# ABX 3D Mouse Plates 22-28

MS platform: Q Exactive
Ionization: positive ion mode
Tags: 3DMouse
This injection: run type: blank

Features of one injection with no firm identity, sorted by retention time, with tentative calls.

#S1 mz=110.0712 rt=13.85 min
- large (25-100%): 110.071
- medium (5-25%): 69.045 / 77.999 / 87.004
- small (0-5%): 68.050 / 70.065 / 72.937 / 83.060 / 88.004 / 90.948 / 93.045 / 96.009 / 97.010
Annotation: Best ion formula, uncertain: C5H8N3+.

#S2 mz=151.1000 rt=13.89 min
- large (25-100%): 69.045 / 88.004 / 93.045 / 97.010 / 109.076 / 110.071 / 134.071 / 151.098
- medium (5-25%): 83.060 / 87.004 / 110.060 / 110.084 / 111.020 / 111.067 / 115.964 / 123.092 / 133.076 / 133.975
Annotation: Best ion formula, uncertain: C7H11N4+. Estimated probability 0.85.
Annotated peaks: 69.045 C3H5N2+ loss of C4H6N2; 83.060 C4H7N2+ loss of C3H4N2; 93.045 C5H5N2+ loss of C2H6N2; 109.076 C6H9N2+ loss of CH2N2; 110.071 C5H8N3+ loss of C2H3N; 111.067 C4H7N4+ loss of C3H4; 134.071 C7H8N3+ loss of NH3; 151.098 precursor

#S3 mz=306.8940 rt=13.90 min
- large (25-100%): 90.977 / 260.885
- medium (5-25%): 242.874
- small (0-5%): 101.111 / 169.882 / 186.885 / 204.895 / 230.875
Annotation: Reads as inorganic or metal-containing ion. Estimated probability 0.80.

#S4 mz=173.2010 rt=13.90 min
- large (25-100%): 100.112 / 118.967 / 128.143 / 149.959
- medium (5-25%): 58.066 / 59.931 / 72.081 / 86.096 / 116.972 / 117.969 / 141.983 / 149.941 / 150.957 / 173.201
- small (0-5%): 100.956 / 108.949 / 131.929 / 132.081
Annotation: The ion is C10H25N2+. Much of the strong signal is not assigned to this ion.

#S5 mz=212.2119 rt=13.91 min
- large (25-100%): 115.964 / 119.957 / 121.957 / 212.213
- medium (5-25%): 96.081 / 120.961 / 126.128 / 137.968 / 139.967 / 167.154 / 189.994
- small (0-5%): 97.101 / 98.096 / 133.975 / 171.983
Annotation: Best ion formula, uncertain: C12H26N3+. This spectrum alone may not be enough to confirm it. Much of the strong signal is not assigned to this ion.

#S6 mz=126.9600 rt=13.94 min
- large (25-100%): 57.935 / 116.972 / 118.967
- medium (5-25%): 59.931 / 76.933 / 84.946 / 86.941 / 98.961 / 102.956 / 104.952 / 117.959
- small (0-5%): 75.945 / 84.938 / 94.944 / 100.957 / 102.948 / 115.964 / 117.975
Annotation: Reads as inorganic or metal-containing ion. Estimated probability 0.80.

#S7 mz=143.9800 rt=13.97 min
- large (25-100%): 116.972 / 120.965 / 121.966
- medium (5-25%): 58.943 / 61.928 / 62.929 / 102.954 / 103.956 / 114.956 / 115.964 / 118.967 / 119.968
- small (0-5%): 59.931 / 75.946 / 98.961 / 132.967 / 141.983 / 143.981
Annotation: Reads as inorganic or metal-containing ion. Estimated probability 0.80.

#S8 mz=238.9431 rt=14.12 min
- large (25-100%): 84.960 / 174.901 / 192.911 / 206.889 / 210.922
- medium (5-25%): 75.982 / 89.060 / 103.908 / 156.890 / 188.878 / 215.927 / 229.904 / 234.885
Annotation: Reads as inorganic or metal-containing ion. Estimated probability 0.80.
